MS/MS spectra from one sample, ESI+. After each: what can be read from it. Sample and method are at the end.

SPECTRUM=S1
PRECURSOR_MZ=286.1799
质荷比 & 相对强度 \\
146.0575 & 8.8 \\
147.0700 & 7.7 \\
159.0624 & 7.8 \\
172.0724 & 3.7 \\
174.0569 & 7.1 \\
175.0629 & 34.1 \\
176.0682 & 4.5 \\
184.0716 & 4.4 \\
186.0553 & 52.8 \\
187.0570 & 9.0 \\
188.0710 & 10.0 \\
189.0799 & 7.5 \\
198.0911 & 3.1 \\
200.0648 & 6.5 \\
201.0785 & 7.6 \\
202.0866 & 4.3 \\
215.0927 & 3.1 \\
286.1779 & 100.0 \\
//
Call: Probably not a sample metabolite as such: calcium adduct ion, CaC15H29NNa+. It comes off at 7.2 min.

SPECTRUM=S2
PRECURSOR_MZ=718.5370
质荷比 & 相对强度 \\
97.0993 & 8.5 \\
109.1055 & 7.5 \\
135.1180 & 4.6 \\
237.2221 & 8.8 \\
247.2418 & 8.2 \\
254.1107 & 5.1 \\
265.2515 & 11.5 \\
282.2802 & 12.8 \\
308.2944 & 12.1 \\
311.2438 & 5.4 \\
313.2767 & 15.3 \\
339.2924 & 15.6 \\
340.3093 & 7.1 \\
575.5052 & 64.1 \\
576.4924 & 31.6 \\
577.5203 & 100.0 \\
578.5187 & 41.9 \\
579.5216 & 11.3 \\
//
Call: C39H77NO8P+; most likely C39H76NO8P as [M+H]+. No structure assigned. Likely class: Glycerophospholipids. It comes off at 8.7 min.
Annotated peaks: 97.0993 = C7H13+ | 135.1180 = C10H15+ | 237.2221 = C16H29O+ | 247.2418 = C18H31+ | 265.2515 = C18H33O+ | 282.2802 = C18H36NO+ | 308.2944 = C20H38NO+ | 575.5052 = C37H67O4+ | 577.5203 = C37H69O4+

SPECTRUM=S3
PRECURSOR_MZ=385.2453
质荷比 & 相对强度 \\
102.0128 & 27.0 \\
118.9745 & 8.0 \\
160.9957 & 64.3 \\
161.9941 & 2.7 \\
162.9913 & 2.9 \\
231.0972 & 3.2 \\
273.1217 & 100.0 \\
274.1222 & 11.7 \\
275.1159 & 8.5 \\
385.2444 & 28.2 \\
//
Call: C19H37N4S2+; most likely C19H36N4S2 as [M+H]+. No structure assigned. It comes off at 7.3 min.
Annotated peaks: 118.9745 = C2H3N2S2+ | 273.1217 = C11H21N4S2+ | 385.2444 = precursor
Ranked candidates for C19H36N4S2 [M+H]+: 4,6-bis(octylsulfanyl)-1,3,5-triazin-2-amine, CCCCCCCCSc1nc(N)nc(SCCCCCCCC)n1 (23%) | 6-(dioctylamino)-1H-1,3,5-triazine-2,4-dithione, CCCCCCCCN(CCCCCCCC)c1nc(=S)[nH]c(=S)[nH]1 (9%) | CCCCC(CC)CSc1nc(N)nc(SCC(CC)CCCC)n1 (in silico) (7%) | 6-[bis(2-ethylhexyl)amino]-1H-1,3,5-triazine-2,4-dithione, CCCCC(CC)CN(CC(CC)CCCC)c1nc(=S)[nH]c(=S)[nH]1 (3%) | something else (58%)

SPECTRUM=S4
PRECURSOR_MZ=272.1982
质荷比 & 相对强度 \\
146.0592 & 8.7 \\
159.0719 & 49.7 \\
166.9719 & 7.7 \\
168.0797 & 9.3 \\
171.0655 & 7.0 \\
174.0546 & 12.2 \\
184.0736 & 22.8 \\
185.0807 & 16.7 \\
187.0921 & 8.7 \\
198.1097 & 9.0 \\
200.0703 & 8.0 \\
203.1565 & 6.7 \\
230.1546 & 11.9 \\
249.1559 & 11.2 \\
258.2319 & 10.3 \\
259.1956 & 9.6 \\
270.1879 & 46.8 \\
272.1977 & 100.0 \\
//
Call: Probably not a sample metabolite as such: magnesium adduct ion, MgC13H27N3Na+. A better scan would help confirm this. It comes off at 7.4 min.

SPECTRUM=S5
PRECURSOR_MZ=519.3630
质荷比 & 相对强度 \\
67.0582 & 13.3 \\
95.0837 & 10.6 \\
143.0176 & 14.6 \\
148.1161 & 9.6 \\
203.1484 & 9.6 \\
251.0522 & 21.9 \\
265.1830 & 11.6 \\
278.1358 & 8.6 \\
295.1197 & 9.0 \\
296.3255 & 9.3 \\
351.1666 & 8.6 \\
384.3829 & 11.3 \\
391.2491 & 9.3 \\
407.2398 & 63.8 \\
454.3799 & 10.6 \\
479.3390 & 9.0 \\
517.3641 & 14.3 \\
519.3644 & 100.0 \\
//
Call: Tentative composition C29H52NaO6+. A better scan would help confirm this. It comes off at 7.5 min.

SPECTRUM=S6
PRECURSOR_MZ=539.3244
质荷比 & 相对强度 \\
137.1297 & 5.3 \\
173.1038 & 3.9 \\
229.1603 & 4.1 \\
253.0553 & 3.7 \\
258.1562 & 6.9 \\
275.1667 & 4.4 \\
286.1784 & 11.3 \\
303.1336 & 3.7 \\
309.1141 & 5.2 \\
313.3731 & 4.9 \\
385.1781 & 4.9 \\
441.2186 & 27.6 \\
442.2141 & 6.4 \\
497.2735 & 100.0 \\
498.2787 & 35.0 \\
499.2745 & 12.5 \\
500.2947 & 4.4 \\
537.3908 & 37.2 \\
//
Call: Tentative composition C31H49NaO4P+. This ion alone may not settle the call. It comes off at 7.5 min.
Annotated peaks: 229.1603 = C16H21O+ | 441.2186 = C24H35NaO4P+ | 497.2735 = C28H43NaO4P+

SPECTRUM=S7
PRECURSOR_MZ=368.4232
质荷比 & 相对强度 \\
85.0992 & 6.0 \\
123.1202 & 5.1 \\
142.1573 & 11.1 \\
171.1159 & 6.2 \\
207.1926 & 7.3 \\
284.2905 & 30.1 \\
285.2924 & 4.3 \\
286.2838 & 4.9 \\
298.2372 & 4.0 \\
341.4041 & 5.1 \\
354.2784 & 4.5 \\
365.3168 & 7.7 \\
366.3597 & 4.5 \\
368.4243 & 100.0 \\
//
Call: Tentative composition C25H54N+. A better scan would help confirm this. It comes off at 7.5 min.

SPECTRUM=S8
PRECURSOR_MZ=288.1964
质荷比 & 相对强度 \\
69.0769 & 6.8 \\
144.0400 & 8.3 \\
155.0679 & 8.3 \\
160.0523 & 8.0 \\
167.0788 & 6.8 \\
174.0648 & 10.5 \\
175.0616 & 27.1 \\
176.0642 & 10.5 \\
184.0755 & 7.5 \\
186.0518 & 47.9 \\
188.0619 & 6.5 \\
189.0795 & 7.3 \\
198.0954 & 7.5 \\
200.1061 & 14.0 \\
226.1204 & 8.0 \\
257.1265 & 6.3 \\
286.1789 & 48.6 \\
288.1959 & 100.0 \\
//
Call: Tentative composition C18H26NO2+. It comes off at 7.9 min.

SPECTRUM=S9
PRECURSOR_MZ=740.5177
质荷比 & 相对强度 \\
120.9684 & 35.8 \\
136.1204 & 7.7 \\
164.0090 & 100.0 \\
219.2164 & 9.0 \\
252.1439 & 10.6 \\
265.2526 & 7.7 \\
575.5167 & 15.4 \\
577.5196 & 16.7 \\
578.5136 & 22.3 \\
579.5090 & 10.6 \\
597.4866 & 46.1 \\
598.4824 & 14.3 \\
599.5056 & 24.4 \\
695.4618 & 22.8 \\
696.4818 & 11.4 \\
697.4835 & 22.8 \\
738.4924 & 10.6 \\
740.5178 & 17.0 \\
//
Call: A weak lead: PE 34:1, C39H76NO8P, [M+Na]+. It comes off at 8.5 min.
Annotated peaks: 120.9684 = C2H2O4P+ | 575.5167 = C34H72O4P+ | 599.5056 = C37H68NaO4+ | 695.4618 = C37H69NaO8P+ | 697.4835 = C37H71NaO8P+ | 740.5178 = precursor

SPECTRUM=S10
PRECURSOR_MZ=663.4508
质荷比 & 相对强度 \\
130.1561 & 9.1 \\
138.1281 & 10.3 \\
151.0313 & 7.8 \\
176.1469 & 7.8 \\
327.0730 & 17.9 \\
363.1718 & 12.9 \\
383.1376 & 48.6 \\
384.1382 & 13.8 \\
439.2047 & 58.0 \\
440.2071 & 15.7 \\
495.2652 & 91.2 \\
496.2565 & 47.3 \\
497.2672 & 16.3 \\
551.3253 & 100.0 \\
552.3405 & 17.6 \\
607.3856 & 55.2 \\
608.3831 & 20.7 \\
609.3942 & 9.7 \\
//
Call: C42H64O4P+; most likely C42H63O4P as [M+H]+. No structure assigned. A better scan would help confirm this. It comes off at 7.6 min.
Annotated peaks: 383.1376 = C22H24O4P+ | 439.2047 = C26H32O4P+ | 495.2652 = C30H40O4P+ | 551.3253 = C34H48O4P+ | 607.3856 = C38H56O4P+
Ranked candidates for C42H63O4P [M+H]+: Tris(2,4-di-tert-butylphenyl)phosphate, CC(C)(C)c1ccc(OP(=O)(Oc2ccc(C(C)(C)C)cc2C(C)(C)C)Oc2ccc(C(C)(C)C)cc2C(C)(C)C)c(C(C)(C)C)c1 (23%) | tris(2,6-ditert-butylphenyl) phosphate, CC(C)(C)c1cccc(C(C)(C)C)c1OP(=O)(Oc1c(C(C)(C)C)cccc1C(C)(C)C)Oc1c(C(C)(C)C)cccc1C(C)(C)C (4%) | tris(2,5-ditert-butylphenyl) phosphate, CC(C)(C)c1ccc(C(C)(C)C)c(OP(=O)(Oc2cc(C(C)(C)C)ccc2C(C)(C)C)Oc2cc(C(C)(C)C)ccc2C(C)(C)C)c1 (4%) | something else (69%)

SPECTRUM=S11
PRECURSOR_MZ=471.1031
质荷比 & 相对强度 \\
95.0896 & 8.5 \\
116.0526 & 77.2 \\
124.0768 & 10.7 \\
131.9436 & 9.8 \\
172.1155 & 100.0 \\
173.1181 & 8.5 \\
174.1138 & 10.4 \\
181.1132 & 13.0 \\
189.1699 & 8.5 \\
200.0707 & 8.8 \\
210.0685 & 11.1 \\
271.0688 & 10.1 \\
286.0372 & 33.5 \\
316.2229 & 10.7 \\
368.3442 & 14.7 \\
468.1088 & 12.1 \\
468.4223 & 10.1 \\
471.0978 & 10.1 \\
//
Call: Tentative composition C26H16N4NaO4+. This ion alone may not settle the call. It comes off at 7.2 min.

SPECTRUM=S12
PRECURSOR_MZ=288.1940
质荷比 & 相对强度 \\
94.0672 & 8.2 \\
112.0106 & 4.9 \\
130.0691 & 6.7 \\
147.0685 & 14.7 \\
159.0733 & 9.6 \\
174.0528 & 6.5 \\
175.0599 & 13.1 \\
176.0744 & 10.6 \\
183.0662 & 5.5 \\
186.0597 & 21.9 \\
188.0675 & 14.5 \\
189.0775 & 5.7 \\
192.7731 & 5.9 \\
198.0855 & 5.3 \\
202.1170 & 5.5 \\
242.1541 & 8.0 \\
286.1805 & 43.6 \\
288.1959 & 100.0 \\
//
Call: Tentative composition C18H26NO2+. It comes off at 8.6 min.

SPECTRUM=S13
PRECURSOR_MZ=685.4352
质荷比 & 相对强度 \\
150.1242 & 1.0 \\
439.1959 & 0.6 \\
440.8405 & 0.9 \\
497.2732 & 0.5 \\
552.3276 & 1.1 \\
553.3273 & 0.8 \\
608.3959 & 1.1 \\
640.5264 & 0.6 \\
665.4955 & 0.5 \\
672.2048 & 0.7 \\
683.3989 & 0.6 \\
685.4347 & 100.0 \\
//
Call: Tentative composition C42H63NaO4P+. This ion alone may not settle the call. It comes off at 7.8 min.

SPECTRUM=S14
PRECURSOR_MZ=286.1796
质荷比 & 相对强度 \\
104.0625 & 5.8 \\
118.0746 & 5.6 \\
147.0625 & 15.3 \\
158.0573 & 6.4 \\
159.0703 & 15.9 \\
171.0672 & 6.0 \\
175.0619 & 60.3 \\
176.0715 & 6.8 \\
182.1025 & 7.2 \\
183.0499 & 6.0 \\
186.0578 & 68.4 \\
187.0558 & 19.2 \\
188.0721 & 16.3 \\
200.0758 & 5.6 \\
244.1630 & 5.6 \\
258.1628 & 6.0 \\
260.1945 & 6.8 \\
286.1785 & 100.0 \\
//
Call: Composition C18H24NO2+; not identified further. A better scan would help confirm this. It comes off at 8.4 min.

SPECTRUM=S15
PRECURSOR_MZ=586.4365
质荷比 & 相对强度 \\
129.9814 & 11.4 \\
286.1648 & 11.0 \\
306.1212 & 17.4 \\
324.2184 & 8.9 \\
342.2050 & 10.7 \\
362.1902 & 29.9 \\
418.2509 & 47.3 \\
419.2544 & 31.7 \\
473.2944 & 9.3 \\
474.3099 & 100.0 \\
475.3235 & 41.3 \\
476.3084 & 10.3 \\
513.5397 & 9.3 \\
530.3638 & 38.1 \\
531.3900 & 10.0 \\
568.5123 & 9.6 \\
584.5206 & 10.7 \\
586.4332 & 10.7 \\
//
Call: C36H61NO3P+; most likely C36H60NO3P as [M+H]+. No structure assigned. A better scan would help confirm this. It comes off at 8.2 min.
Annotated peaks: 362.1902 = C20H29NO3P+ | 418.2509 = C24H37NO3P+ | 474.3099 = C28H45NO3P+ | 531.3900 = C33H56O3P+ | 586.4332 = precursor

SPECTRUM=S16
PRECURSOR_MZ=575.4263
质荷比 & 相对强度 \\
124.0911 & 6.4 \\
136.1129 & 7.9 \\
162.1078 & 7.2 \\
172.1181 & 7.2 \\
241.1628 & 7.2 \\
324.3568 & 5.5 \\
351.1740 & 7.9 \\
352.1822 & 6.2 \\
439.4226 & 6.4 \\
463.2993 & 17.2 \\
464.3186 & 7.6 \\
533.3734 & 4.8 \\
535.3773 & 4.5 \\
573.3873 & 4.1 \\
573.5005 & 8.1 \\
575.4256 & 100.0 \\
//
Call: Tentative composition C33H60NaO6+. A better scan would help confirm this. It comes off at 8.2 min.

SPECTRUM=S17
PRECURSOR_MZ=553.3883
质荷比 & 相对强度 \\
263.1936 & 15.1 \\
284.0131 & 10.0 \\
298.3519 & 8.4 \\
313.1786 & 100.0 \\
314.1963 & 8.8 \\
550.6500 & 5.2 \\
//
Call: Likely CCCCCCCCCCCCOC(=O)CCSCCC(=O)OCCCCCCC(O)CCCCC or a close isomer (C30H58O5S, [M+Na]+). Likely class: Carboxylic acids and derivatives. This ion alone may not settle the call. It comes off at 7.7 min.
Annotated peaks: 313.1786 = C15H30NaO3S+

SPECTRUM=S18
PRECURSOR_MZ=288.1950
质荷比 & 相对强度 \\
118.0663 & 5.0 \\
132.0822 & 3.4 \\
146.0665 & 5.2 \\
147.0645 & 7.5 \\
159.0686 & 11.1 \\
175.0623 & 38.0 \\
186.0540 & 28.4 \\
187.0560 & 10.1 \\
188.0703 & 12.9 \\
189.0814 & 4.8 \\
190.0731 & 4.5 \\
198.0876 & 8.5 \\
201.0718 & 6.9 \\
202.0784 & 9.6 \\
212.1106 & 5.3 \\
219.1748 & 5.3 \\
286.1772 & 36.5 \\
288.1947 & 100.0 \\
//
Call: Tentative composition C18H26NO2+. A better scan would help confirm this. It comes off at 7.4 min.

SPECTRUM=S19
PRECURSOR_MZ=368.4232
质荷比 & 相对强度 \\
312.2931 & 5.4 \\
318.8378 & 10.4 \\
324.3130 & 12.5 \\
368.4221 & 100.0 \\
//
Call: Tentative composition C25H54N+. It comes off at 8.4 min.

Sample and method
Organism or sample type: Pseudomonas aeruginosa
Acquired on: microTOF LC
Study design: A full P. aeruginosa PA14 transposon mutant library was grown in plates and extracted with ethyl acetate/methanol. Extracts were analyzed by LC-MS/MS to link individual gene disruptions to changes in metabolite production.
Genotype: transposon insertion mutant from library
Extract: ethyl acetate/methanol
Strain: PA14
Study: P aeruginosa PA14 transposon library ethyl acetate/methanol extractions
